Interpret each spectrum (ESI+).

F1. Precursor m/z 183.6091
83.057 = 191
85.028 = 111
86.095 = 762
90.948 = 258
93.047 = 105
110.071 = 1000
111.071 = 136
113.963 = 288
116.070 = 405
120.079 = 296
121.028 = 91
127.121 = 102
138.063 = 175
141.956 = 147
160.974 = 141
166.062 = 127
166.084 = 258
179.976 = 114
No confident match or formula. Retention 0.5 min.

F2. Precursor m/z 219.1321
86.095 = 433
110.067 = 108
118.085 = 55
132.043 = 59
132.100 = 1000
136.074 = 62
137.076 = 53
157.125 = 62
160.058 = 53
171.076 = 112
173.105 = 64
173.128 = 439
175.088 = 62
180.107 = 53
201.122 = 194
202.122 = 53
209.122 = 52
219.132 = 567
Precursor loses H2O to 201.122. Ion formula probably C9H19N2O4+. This scan alone may not settle the call. Retention 0.5 min.

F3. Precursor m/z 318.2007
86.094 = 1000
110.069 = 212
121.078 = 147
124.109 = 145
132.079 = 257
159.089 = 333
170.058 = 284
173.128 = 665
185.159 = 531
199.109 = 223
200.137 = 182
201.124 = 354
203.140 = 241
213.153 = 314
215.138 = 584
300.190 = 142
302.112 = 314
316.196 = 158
Precursor loses H2O to 300.190. Ion formula probably C14H28N3O5+. This scan alone may not settle the call. Retention 0.6 min.

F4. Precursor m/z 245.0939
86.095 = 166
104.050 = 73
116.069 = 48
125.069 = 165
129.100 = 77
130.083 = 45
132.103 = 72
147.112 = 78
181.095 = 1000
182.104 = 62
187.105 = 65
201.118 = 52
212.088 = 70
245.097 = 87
Ion formula probably C10H17N2O3S+. This scan alone may not settle the call. Retention 0.6 min.
Candidates for C10H16N2O3S [M+H]+, with the chance of each: 0.14 Cyclo(L-Pro-OMet), C[S+]([O-])CCC1NC(=O)C2CCCN2C1=O; 0.86 not listed

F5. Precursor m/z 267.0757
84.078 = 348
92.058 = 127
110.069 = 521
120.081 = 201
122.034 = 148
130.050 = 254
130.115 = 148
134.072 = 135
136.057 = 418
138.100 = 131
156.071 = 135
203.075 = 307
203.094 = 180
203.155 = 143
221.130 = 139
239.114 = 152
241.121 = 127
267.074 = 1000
Low-mass fragments fit 130.050 C5H8NO3+. Retention 0.6 min.

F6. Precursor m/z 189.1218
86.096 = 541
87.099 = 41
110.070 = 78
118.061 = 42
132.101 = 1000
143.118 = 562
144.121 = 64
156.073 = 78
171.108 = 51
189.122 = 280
Ion C8H17N2O3+, likely [M+H]+ of C8H16N2O3; structure open. Class: Carboxylic acids and derivatives. This scan alone may not settle the call. Retention 0.6 min.
Candidates for C8H16N2O3 [M+H]+, with the chance of each: 0.30 Gly-Leu, CC(C)CC(NC(=O)CN)C(=O)O; 0.06 Gly-Ile, CCC(C)C(NC(=O)CN)C(=O)O; 0.64 not listed

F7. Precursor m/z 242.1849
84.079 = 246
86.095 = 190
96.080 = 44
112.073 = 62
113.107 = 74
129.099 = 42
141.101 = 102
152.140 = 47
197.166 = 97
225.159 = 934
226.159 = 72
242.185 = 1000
Precursor loses NH3 to 225.159. Ion formula probably C12H24N3O2+. This scan alone may not settle the call. Retention 0.6 min.

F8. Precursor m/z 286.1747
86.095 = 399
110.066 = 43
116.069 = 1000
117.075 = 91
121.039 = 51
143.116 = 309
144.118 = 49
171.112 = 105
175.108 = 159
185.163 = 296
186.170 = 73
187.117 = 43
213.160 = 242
Ion C13H24N3O4+, likely [M+H]+ of C13H23N3O4; structure open. Much of the strong signal is not assigned to this ion. Retention 0.7 min.

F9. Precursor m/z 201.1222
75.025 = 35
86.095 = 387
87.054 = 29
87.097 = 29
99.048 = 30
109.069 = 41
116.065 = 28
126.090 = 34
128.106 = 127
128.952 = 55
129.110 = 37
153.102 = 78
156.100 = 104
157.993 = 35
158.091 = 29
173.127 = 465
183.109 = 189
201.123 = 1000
Precursor loses CO to 173.127, CH3NO to 156.100. Ion C9H17N2O3+, likely [M+H]+ of C9H16N2O3; structure open. This scan alone may not settle the call. Retention 0.7 min.
Candidates, with the chance of each: 0.19 CC(C)CC1N=C(O)C(CO)N=C1O as [M+H]+; 0.07 Serylleucine, CC(C)CC(NC(=O)C(N)CO)C(=O)O as [M+H-H2O]+; 0.74 not listed

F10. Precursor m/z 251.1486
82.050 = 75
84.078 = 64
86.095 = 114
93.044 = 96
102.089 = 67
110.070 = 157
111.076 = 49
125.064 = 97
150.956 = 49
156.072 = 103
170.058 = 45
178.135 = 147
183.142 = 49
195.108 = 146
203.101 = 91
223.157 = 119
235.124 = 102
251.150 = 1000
Ion formula probably C12H19N4O2+. This scan alone may not settle the call. Retention 0.7 min.

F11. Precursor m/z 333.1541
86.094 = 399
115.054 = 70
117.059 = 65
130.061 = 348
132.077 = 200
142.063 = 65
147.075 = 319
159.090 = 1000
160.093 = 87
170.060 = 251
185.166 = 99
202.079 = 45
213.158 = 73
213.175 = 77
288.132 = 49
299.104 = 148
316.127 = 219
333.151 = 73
Precursor loses NH3 to 316.127. Tentatively tryptophylglutamine, NC(=O)CCC(NC(=O)C(N)Cc1c[nH]c2ccccc12)C(=O)O or a related isomer (C16H20N4O4, [M+H]+). Retention 0.7 min.
Candidates for C16H20N4O4 [M+H]+, with the chance of each: 0.51 tryptophylglutamine, NC(=O)CCC(NC(=O)C(N)Cc1c[nH]c2ccccc12)C(=O)O; 0.03 Tryptophyl-Gamma-glutamate, NC(CCC(=O)NC(=O)C(N)Cc1c[nH]c2ccccc12)C(=O)O; 0.46 not listed

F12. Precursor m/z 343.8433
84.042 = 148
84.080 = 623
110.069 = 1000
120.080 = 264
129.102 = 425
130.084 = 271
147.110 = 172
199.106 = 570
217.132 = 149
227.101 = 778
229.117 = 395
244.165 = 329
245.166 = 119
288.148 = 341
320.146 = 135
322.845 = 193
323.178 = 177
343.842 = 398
Low-mass fragments fit 84.080 C5H10N+. Retention 0.7 min.

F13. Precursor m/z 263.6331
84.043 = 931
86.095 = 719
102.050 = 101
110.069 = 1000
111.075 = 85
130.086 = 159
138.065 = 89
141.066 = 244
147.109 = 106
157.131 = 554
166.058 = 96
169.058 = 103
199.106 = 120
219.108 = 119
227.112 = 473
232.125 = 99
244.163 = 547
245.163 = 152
Unknown. Retention 0.7 min.

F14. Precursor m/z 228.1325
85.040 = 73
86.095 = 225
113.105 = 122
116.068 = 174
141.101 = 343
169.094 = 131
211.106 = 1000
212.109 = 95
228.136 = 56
Precursor loses NH3 to 211.106. Ion formula probably C10H18N3O3+. This scan alone may not settle the call. Retention 0.7 min.
Candidates for C10H17N3O3 [M+H]+, with the chance of each: 0.22 CC(C)CC1NC(=O)C(CC(N)=O)NC1=O; 0.09 Cordycedipeptide A, CCC(C)C1NC(=O)C(CC(N)=O)NC1=O; 0.69 not listed

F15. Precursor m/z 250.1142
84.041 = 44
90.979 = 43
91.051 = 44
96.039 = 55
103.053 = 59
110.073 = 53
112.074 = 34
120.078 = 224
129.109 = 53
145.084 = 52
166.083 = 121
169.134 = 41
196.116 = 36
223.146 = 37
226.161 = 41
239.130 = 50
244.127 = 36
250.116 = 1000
Unassigned. Retention 0.7 min.

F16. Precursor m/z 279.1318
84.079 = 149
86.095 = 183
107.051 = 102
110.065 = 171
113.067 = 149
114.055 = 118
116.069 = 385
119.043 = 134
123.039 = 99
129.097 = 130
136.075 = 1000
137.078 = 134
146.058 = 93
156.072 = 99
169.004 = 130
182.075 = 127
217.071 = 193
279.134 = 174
Likely tyrosyl-proline, NC(Cc1ccc(O)cc1)C(=O)N1CCCC1C(=O)O or a close isomer (C14H18N2O4, [M+H]+). This scan alone may not settle the call. Retention 0.7 min.
Candidates for C14H18N2O4 [M+H]+, with the chance of each: 0.41 tyrosyl-proline, NC(Cc1ccc(O)cc1)C(=O)N1CCCC1C(=O)O; 0.59 not listed

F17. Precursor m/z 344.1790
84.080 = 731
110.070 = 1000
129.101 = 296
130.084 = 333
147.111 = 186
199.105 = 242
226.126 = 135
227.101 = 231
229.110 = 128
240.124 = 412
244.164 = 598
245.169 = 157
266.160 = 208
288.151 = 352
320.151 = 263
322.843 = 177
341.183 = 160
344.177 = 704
Low-mass fragments fit 84.080 C5H10N+. Retention 0.8 min.

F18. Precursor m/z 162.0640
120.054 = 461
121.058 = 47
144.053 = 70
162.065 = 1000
Precursor loses H2O to 144.053, C2H2O to 120.054. Retention 0.8 min.

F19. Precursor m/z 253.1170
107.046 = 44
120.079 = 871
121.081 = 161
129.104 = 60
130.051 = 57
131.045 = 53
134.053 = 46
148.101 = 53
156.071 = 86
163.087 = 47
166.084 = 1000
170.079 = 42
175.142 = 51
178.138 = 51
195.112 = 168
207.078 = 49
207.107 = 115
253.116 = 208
Peaks explained: 195.112 C10H15N2O2+, 163.087 C9H11N2O+, 131.045 C4H7N2O3+, 107.046 C2H7N2O3+. Ion formula C12H17N2O4+; adduct and structure open. Much of the strong signal is not assigned to this ion. Retention 0.8 min.

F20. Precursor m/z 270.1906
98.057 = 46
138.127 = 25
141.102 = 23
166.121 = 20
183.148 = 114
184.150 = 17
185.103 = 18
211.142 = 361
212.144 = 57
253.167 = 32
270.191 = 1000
Main product ions: 253.167 C12H21N4O2+, 185.103 C7H13N4O2+, 183.148 C10H19N2O+, 141.102 C7H13N2O+, 138.127 C9H16N+. Tentatively cyclo(L-Leu-Arg), CC(C)CC1NC(=O)C(CCCNC(=N)N)NC1=O or a related isomer (C12H23N5O2, [M+H]+). Class: Carboxylic acids and derivatives. Retention 0.8 min.
Candidates for C12H23N5O2 [M+H]+, with the chance of each: 0.44 cyclo(L-Leu-Arg), CC(C)CC1NC(=O)C(CCCNC(=N)N)NC1=O; 0.07 CCC(C)C1NC(=O)C(CCCNC(=N)N)NC1=O (in silico); 0.49 not listed

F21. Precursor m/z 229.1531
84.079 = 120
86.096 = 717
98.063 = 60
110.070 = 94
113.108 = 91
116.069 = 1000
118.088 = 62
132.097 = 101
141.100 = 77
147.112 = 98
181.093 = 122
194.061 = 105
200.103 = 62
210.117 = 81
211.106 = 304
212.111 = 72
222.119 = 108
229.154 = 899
Ion formula probably C11H21N2O3+. Much of the strong signal is not assigned to this ion. Retention 0.8 min.

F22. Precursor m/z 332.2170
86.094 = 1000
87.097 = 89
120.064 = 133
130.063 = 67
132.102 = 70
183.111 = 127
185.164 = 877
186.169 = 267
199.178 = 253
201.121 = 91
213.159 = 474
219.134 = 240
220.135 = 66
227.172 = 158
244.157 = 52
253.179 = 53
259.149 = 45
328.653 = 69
Ion formula C15H30N3O5+; adduct and structure open. This scan alone may not settle the call. Retention 0.8 min.

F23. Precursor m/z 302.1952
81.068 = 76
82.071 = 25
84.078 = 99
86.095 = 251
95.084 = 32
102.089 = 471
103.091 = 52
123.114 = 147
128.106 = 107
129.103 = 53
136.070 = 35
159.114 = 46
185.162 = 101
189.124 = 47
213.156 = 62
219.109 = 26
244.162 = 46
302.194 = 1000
Ion formula C15H28NO5+; adduct and structure open. This scan alone may not settle the call. Retention 0.8 min.

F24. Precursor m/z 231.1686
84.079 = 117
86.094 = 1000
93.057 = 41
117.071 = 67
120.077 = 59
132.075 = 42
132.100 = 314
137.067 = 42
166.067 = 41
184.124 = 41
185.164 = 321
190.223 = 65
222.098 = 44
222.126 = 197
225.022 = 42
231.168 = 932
Ion formula C11H23N2O3+; adduct and structure open. This scan alone may not settle the call. Much of the strong signal is not assigned to this ion. Retention 0.8 min.

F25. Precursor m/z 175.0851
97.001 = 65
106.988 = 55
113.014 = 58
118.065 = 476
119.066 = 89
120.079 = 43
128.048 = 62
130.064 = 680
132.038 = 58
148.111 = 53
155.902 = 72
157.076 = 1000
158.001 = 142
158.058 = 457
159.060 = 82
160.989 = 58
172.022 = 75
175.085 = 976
Precursor loses NH3 to 158.058, CH3NO to 130.064. Ion C10H11N2O+, likely [M+H]+ of C10H10N2O; structure open. This scan alone may not settle the call. Retention 0.8 min.
Candidates for C10H10N2O [M+H]+, with the chance of each: 0.31 2-amino-1-(1H-indol-3-yl)ethanone, NCC(=O)c1c[nH]c2ccccc12; 0.69 not listed

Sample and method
Acquired on: maXis
Run type: blank
Method: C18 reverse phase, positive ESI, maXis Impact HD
Data set: HMP cultures full set
